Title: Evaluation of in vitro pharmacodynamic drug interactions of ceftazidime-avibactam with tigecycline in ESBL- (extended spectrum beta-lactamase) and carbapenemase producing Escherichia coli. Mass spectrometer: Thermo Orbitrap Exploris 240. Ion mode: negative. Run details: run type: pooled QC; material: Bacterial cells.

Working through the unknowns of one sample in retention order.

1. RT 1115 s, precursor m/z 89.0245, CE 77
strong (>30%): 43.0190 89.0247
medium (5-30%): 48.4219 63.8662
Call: The ion is C3H5O3-. This scan alone may not settle the call. Confidence 0.98.
Annotated peaks: 89.0247: C3H5O3- (precursor); 43.0190: C2H3O- (loss of CH2O2)

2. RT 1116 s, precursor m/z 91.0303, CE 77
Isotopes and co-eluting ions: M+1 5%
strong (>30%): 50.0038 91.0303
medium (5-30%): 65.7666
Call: Ion C5H3N2-, likely [M-H]- of C5H4N2; structure open. This scan alone may not settle the call. Confidence 0.88.
Candidates for C5H4N2 [M-H]-, with the chance of each: Pyrrole-2-carbonitrile, N#Cc1ccc[nH]1: 0.39; 1H-pyrrole-3-carbonitrile, N#Cc1cc[nH]c1: 0.06; none of these: 0.55
Annotated peaks: 91.0303: C5H3N2- (precursor); 50.0038: C3N- (loss of C2H3N)

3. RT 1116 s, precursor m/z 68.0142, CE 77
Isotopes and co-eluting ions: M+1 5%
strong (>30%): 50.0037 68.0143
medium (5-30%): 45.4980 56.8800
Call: Ion C3H2NO-, likely [M-H]- of C3H3NO; structure open. This scan alone may not settle the call. Confidence 0.85.
Annotated peaks: 68.0143: C3H2NO- (precursor); 50.0037: C3N- (loss of H2O)

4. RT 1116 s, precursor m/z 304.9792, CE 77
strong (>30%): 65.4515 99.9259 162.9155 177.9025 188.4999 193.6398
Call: Likely inorganic or metal-containing ion. This scan alone may not settle the call. Confidence 0.78.

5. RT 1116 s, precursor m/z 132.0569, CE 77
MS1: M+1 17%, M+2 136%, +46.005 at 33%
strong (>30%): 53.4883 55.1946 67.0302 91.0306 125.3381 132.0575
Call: Ion C7H6N3-, likely [M-H]- of C7H7N3; structure open.

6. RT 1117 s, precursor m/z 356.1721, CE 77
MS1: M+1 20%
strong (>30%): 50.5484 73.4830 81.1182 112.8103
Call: Ion formula probably C17H26NO7-. This scan alone may not settle the call. Some main peaks are unassigned, so the spectrum may be mixed.

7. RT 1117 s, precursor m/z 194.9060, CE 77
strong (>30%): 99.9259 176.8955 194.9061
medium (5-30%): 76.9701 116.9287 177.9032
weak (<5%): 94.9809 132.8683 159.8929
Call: Likely inorganic or metal-containing ion. Confidence 0.80.

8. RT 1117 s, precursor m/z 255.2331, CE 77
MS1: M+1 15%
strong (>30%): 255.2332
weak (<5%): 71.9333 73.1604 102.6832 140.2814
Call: Ion formula probably C16H31O2-. This scan alone may not settle the call.
